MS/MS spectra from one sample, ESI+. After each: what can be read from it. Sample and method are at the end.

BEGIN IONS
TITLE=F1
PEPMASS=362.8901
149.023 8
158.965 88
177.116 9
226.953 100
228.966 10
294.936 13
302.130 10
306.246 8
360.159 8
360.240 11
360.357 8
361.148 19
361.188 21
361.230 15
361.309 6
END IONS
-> Likely inorganic or metal-containing ion. Elutes at 10.6 min.

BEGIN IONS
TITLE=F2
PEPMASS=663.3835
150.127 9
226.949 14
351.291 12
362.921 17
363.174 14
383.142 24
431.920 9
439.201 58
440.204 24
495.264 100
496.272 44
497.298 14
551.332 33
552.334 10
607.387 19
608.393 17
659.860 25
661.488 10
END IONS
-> Best ion formula, uncertain: C37H51N4O7+. The call may need more than this one scan. Elutes at 12.0 min.
Annotated peaks: m/z 607.387 C35H51N4O5+ (C2O2 lost); m/z 496.272 C29H38NO6+; m/z 495.264 C27H35N4O5+; m/z 439.201 C23H27N4O5+; m/z 363.174 C27H23O+; m/z 351.291 C22H39O3+; m/z 150.127 C10H16N+

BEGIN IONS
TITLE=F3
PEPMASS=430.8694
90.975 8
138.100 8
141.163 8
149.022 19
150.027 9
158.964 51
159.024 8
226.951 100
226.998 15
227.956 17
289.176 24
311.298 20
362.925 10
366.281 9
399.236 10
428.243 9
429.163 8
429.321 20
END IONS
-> Likely inorganic or metal-containing ion. This scan alone may not settle the call. Elutes at 11.0 min.

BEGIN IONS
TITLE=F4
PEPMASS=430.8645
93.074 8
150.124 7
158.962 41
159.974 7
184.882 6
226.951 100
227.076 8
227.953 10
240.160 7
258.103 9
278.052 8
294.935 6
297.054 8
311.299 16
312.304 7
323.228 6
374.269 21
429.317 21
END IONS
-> Likely inorganic or metal-containing ion. This scan alone may not settle the call. Elutes at 12.3 min.

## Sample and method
Organism: Cyanobacteria
Instrument: maXis
Preparation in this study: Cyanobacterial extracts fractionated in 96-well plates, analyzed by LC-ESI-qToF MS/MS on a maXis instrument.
Method: LC-ESI-qToF MS/MS, maXis
Study: Cyanobacteria
Accession: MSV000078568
